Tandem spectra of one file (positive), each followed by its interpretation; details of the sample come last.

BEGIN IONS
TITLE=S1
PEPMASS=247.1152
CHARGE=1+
86.0602 54
95.0494 31
99.0440 61 C5H7O2+
167.1068 41
184.0971 131
202.1080 49
215.0894 999 C8H16NaO5+ (CH4O lost)
216.0931 93
219.0538 41
247.1152 457 precursor
END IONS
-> Best ion formula, uncertain: C9H20NaO6+. A better scan would help confirm this. Estimated probability 0.77. Elutes at 40 s.

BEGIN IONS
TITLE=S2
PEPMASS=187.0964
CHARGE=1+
71.0495 362 C4H7O+
81.0702 737 C6H9+
87.0442 301 C4H7O2+
95.0856 355 C7H11+ (C2H4O4 lost)
97.0648 401 C6H9O+ (C3H6O3 lost)
99.0440 577 C5H7O2+ (C4H8O2 lost)
109.0286 292 C6H5O2+ (C3H10O2 lost)
109.0650 497 C7H9O+ (C2H6O3 lost)
112.0756 322
123.0443 369 C7H7O2+ (C2H8O2 lost)
123.0806 696
127.0391 790 C6H7O3+ (C3H8O lost)
137.0234 296
140.0706 999
141.0547 294 C7H9O3+ (C2H6O lost)
141.0911 622 C8H13O2+ (CH2O2 lost)
151.0754 417 C9H11O2+ (2 H2O lost)
155.0341 568
163.9405 312
168.0651 314
169.0496 702
169.0859 332 C9H13O3+ (H2O lost)
END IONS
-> Likely formula C9H14O4 ([M+H]+, ion C9H15O4+). Estimated probability 0.96. Elutes at 35 s.

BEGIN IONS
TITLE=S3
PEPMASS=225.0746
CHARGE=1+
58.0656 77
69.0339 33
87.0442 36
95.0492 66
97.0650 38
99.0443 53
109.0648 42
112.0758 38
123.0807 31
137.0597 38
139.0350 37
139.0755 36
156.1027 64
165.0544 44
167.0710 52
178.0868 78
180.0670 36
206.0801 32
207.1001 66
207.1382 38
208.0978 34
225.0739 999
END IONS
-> Precursor loses C2H4O2 to 165.0544, C3H2O3 to 139.0755. Low-mass fragments fit 167.0710 C9H11O3+, 109.0648 C7H9O+, 99.0443 C5H7O2+, 97.0650 C6H9O+, 95.0492 C6H7O+, 87.0442 C4H7O2+, 69.0339 C4H5O+, 58.0656 C3H8N+. Elutes at 37 s.

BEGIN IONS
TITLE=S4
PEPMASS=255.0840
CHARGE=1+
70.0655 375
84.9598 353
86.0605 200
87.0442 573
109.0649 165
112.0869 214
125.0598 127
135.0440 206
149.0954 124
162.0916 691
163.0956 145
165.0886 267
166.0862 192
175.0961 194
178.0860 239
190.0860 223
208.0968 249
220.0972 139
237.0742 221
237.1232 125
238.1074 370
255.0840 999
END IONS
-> Precursor loses H2O to 237.0742. Low-mass fragments fit 125.0598 C7H9O2+, 112.0869 C5H10N3+, 109.0649 C7H9O+, 87.0442 C4H7O2+, 86.0605 C4H8NO+, 70.0655 C4H8N+. Often a marker: 70.0655 (proline immonium); isomers are possible. Elutes at 34 s.

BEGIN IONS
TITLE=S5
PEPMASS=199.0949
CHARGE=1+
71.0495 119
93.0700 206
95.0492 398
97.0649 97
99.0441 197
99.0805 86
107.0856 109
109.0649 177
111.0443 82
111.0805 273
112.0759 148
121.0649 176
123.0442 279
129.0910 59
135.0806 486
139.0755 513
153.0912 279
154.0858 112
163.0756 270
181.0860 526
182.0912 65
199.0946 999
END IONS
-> Low-mass fragments fit 135.0806 C9H11O+, 129.0910 C7H13O2+, 123.0442 C7H7O2+, 121.0649 C8H9O+, 111.0805 C7H11O+, 111.0443 C6H7O2+, 109.0649 C7H9O+, 107.0856 C8H11+, 99.0805 C6H11O+, 99.0441 C5H7O2+, 97.0649 C6H9O+, 95.0492 C6H7O+, 93.0700 C7H9+, 71.0495 C4H7O+. Elutes at 40 s.

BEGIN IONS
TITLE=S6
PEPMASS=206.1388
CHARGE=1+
58.0657 105 C3H8N+
74.0239 104 C2H4NO2+
76.0760 999 C3H10NO+
81.0701 217 C6H9+
83.0493 200 C5H7O+
95.0492 216 C6H7O+
97.0649 92 C6H9O+
102.0551 289 C4H8NO2+
111.0443 75 C6H7O2+ (C3H13NO2 lost)
111.0806 404 C7H11O+ (C2H9NO3 lost)
113.0598 625 C6H9O2+ (C3H11NO2 lost)
125.0599 418 C7H9O2+ (C2H11NO2 lost)
129.0546 114 C6H9O3+ (C3H11NO lost)
149.0962 92
153.0553 99
153.0913 492 C9H13O2+ (2 H2O + NH3 lost)
170.1173 123 C9H16NO2+ (2 H2O lost)
171.0654 714
171.1016 188 C9H15O3+ (H2O + NH3 lost)
172.0693 81
188.1284 317 C9H18NO3+ (H2O lost)
206.1388 587 precursor
END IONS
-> Likely Dexpanthenol, CC(C)(CO)C(O)C(=O)NCCCO or a close isomer (C9H19NO4, [M+H]+). Estimated probability 0.76. Elutes at 34 s.
Possible structures for C9H19NO4 [M+H]+ (probability): Dexpanthenol, CC(C)(CO)C(O)C(=O)NCCCO (49%); 2,4-dihydroxy-N-(3-hydroxypropyl)-2,3-dimethylbutanamide, CC(CO)C(C)(O)C(=O)NCCCO (4%); CC(C)(CO)C(O)C(=O)OCCCN (in silico) (3%); something else (44%)

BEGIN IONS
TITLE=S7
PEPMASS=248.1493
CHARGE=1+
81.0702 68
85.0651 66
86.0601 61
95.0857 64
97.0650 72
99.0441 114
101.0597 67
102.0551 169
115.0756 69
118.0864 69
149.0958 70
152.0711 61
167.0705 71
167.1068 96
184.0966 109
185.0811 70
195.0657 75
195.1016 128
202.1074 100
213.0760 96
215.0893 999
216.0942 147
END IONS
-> Likely formula C11H18O5 ([M+NH4]+, ion C11H22NO5+). Much of the strong signal is not assigned to this ion. Elutes at 39 s.

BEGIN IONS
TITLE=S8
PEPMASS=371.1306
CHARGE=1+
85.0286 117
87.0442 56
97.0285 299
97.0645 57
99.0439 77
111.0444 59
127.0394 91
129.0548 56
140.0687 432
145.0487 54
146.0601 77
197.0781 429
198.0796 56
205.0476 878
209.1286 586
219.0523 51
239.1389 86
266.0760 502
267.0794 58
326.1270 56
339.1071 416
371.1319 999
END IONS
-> Low-mass fragments fit 129.0548 C6H9O3+, 127.0394 C6H7O3+, 111.0444 C6H7O2+, 97.0285 C5H5O2+, 87.0442 C4H7O2+, 85.0286 C4H5O2+. Elutes at 32 s.

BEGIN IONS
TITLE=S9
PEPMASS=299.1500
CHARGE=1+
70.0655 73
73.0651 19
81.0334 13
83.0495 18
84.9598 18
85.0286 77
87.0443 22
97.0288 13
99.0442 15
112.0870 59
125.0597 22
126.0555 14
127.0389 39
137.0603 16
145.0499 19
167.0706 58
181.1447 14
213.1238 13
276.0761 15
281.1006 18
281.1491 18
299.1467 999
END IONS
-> Low-mass fragments fit 137.0603 C8H9O2+, 127.0389 C6H7O3+, 126.0555 C6H8NO2+, 125.0597 C7H9O2+, 112.0870 C5H10N3+, 99.0442 C5H7O2+, 97.0288 C5H5O2+, 87.0443 C4H7O2+, 85.0286 C4H5O2+, 83.0495 C5H7O+, 81.0334 C5H5O+, 73.0651 C4H9O+, 70.0655 C4H8N+. Often a marker: 70.0655 (proline immonium); isomers are possible. Elutes at 33 s.

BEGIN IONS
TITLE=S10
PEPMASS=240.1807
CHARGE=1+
89.0598 620 C4H9O2+
105.0335 39
107.0704 64 C4H11O3+ from *OCCOCCO
133.0860 327
151.0968 57 C6H15O4+ from *OCCOCCOCCO
163.0754 33
177.1125 71 C8H17O4+ (C2H9NO lost)
195.1230 999 C8H19O5+ (C2H7N lost)
196.1262 100
END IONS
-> Likely 3,6,9,12-Tetraoxatetradecan-1-ol, CCOCCOCCOCCOCCO (C10H22O5, [M+NH4]+). Likely class: Organooxygen compounds. Estimated probability 0.73. Elutes at 33 s.
Possible structures for C10H22O5 [M+NH4]+ (probability): 3,6,9,12-Tetraoxatetradecan-1-ol, CCOCCOCCOCCOCCO (73%); something else (27%)

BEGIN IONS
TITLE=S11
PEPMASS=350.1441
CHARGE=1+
83.0494 41 C5H7O+
85.0287 101 C4H5O2+
97.0288 33
111.0443 35
139.0391 444 C7H7O3+
140.0683 42
171.0654 999 C8H11O4+
172.0694 53
218.1045 55
END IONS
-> [M+NH4]+ of C14H20O9; a weak lead is COc1ccc(O)c(OC2OC(CO)C(O)C(O)C2O)c1OC or something close to it. Likely class: Organooxygen compounds. Estimated probability 0.51. Elutes at 36 s.
Possible structures for C14H20O9 [M+NH4]+ (probability): Koaburaside, COc1cc(OC2OC(CO)C(O)C(O)C2O)cc(OC)c1O (23%); Leonuriside A, COc1cc(O)cc(OC)c1OC1OC(CO)C(O)C(O)C1O (10%); COc1ccc(O)c(OC2OC(CO)C(O)C(O)C2O)c1OC (5%); something else (62%)

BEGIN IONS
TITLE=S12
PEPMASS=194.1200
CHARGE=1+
56.9653 31
58.0656 104 C3H8N+
59.0496 59 C3H7O+
87.0442 64 C4H7O2+
89.0599 274
93.0700 30 C7H9+
94.0653 30 C6H8N+
95.0495 40 C6H7O+ (C5H9NO lost)
97.0285 35 C5H5O2+ (C6H11N lost)
107.0492 41 C7H7O+ (C4H9NO lost)
107.0852 37 C8H11+ (C3H5NO2 lost)
111.0444 38 C6H7O2+ (C5H9N lost)
133.0861 61
135.0442 358 C8H7O2+ (C3H9N lost)
135.0809 52 C9H11O+ (C2H5NO lost)
136.0478 34
138.0660 43
149.0604 35 C9H9O2+ (C2H7N lost)
149.0965 43 C10H13O+ (CH3NO lost)
176.1064 35 C11H14NO+ (H2O lost)
189.0437 29
194.1178 999 precursor
END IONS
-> Likely formula C11H15NO2 ([M+H]+, ion C11H16NO2+). Estimated probability 0.85. Elutes at 38 s.

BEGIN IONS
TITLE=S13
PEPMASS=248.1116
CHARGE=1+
59.0497 378 C3H7O+
83.0493 392 C5H7O+
85.0287 461 C4H5O2+
85.0650 498 C5H9O+
88.0759 999 C4H10NO+
95.0494 473 C6H7O+
97.0650 507 C6H9O+
109.0651 459 C7H9O+
111.0441 487 C6H7O2+
115.0755 410 C6H11O2+
118.0863 581 C5H12NO2+
123.0804 707
125.0602 398 C7H9O2+
149.0600 457 C9H9O2+ (CH9NO4 lost)
151.0755 401 C9H11O2+ (CH7NO4 lost)
152.0708 431 C8H10NO2+ (C2H8O4 lost)
153.0549 380 C8H9O3+ (C2H9NO3 lost)
167.0708 637 C9H11O3+ (CH7NO3 lost)
167.1066 665
185.0811 395 C9H13O4+ (CH5NO2 lost)
195.0650 440 C10H11O4+ (2 H2O + NH3 lost)
213.0760 852 C10H13O5+ (H2O + NH3 lost)
END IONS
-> Likely formula C10H17NO6 ([M+H]+, ion C10H18NO6+). A better scan would help confirm this. Estimated probability 0.75. Elutes at 32 s.

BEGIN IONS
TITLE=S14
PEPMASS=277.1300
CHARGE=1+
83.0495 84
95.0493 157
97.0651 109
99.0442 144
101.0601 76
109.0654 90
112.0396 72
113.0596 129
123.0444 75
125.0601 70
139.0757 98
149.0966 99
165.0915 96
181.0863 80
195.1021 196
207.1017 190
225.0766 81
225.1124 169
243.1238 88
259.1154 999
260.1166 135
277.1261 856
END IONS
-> Low-mass fragments fit 149.0966 C10H13O+, 125.0601 C7H9O2+, 112.0396 C5H6NO2+, 109.0654 C7H9O+, 101.0601 C5H9O2+, 99.0442 C5H7O2+, 97.0651 C6H9O+, 95.0493 C6H7O+, 83.0495 C5H7O+. Elutes at 37 s.

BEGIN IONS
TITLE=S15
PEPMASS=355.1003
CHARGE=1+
63.9449 15
70.0657 18
78.9726 15
85.0284 22 C4H5O2+
99.0437 15 C5H7O2+
112.0871 15
127.0396 22 C6H7O3+
140.0681 215
141.0549 15 C7H9O3+
157.0844 17 C6H14NaO3+
181.0481 19 C7H10NaO4+
185.0421 60 C6H10NaO5+
192.0396 253 C8H9NaO4+•
193.0476 115 C8H10NaO4+
194.0509 29
230.2237 16
319.8671 17
324.0805 24
334.0161 17
355.1005 999 precursor
END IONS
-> Likely formula C14H20O9 ([M+Na]+, ion C14H20NaO9+). Estimated probability 0.83. Elutes at 35 s.
Possible structures for C14H20O9 [M+Na]+ (probability): Leonuriside A, COc1cc(O)cc(OC)c1OC1OC(CO)C(O)C(O)C1O (8%); Koaburaside, COc1cc(OC2OC(CO)C(O)C(O)C2O)cc(OC)c1O (5%); something else (87%)

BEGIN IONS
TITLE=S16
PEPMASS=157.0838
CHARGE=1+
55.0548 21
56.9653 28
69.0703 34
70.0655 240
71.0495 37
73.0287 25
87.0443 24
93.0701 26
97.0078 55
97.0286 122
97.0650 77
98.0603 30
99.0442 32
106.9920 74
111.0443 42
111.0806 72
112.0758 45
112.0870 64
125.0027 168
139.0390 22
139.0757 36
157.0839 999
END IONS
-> Low-mass fragments fit 112.0870 C5H10N3+, 112.0758 C6H10NO+, 111.0443 C6H7O2+, 99.0442 C5H7O2+, 98.0603 C5H8NO+, 97.0286 C5H5O2+, 87.0443 C4H7O2+. Elutes at 39 s.

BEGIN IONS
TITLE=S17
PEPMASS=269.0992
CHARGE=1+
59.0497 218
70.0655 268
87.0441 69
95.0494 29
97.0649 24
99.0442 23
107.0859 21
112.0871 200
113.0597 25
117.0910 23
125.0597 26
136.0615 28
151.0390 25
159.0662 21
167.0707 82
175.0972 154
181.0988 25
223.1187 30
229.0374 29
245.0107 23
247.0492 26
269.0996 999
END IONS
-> Formula candidates: C9H13N6O4+, score 0.85. Top candidate: [M+H]+ of C9H12N6O4. Assuming C9H13N6O4+: assigned ions: 112.0871 C5H10N3+, 99.0442 C5H7O2+, 87.0441 C4H7O2+, 70.0655 C4H8N+, 59.0497 C3H7O+. Elutes at 38 s.

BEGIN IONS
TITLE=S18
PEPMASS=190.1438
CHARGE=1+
69.0338 317 C4H5O+
79.0546 271 C6H7+
81.0701 851 C6H9+
83.0493 559 C5H7O+
85.0651 281 C5H9O+
87.0443 268 C4H7O2+
93.0700 380 C7H9+ (C2H11NO3 lost)
95.0492 585 C6H7O+ (C3H13NO2 lost)
97.0649 485 C6H9O+ (C3H11NO2 lost)
109.0650 478 C7H9O+ (C2H11NO2 lost)
111.0808 593 C7H11O+ (C2H9NO2 lost)
113.0597 431 C6H9O2+ (C3H11NO lost)
116.9664 276
125.0599 999
127.0752 330 C7H11O2+ (C2H9NO lost)
129.0551 226
139.9824 586
153.0551 224
153.0915 302
155.0706 656
167.9774 801
171.0659 260
END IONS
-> Likely formula C9H16O3 ([M+NH4]+, ion C9H20NO3+). Estimated probability 0.90. Elutes at 35 s.

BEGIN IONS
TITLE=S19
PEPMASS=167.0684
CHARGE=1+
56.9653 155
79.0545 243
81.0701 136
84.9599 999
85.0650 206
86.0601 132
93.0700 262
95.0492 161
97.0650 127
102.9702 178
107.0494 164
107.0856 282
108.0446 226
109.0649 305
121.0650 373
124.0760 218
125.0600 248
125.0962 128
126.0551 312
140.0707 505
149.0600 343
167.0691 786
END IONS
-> Low-mass fragments fit 126.0551 C6H8NO2+, 125.0600 C7H9O2+, 109.0649 C7H9O+, 108.0446 C6H6NO+, 107.0856 C8H11+, 97.0650 C6H9O+, 95.0492 C6H7O+, 86.0601 C4H8NO+, 85.0650 C5H9O+, 81.0701 C6H9+. Elutes at 37 s.

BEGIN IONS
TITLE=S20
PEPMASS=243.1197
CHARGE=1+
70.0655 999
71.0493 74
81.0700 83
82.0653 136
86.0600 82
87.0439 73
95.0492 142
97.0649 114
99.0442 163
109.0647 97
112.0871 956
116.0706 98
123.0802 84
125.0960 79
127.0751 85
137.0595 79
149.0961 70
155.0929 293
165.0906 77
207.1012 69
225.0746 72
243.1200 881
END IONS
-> Formula candidates: C8H15N6O3+, score 0.70. Top candidate: [M+H]+ of C8H14N6O3. Assuming C8H15N6O3+: peaks explained: 155.0929 C6H11N4O+, 116.0706 C5H10NO2+, 112.0871 C5H10N3+, 87.0439 C4H7O2+, 86.0600 C4H8NO+, 82.0653 C5H8N+, 71.0493 C4H7O+, 70.0655 C4H8N+. Elutes at 35 s.

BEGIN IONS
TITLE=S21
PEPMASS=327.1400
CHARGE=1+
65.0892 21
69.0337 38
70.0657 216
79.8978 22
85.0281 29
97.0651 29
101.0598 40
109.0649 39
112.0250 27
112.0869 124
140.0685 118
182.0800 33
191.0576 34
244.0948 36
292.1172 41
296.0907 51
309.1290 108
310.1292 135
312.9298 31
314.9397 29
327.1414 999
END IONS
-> Precursor loses H2O to 309.1290. Low-mass fragments fit 112.0869 C5H10N3+, 109.0649 C7H9O+, 101.0598 C5H9O2+, 97.0651 C6H9O+, 85.0281 C4H5O2+, 70.0657 C4H8N+, 69.0337 C4H5O+. Often a marker: 70.0657 (proline immonium); isomers are possible. Elutes at 35 s.

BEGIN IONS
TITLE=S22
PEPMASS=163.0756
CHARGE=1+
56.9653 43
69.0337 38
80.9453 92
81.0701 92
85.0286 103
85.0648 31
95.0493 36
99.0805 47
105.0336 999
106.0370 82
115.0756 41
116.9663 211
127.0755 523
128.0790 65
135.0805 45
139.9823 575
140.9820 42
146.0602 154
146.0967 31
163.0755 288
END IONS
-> Likely formula C10H10O2 ([M+H]+, ion C10H11O2+). Elutes at 34 s.

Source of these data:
Organism: Homo sapiens
Instrument: Q Exactive
Study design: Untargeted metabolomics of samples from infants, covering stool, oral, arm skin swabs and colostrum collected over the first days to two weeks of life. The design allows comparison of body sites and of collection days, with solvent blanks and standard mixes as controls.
Extract: ethanol-water (9:1)
Method: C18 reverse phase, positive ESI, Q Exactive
Time: day 6
Material: oral cavity swab
Tags: SEED, untargeted metabolomics, fecal
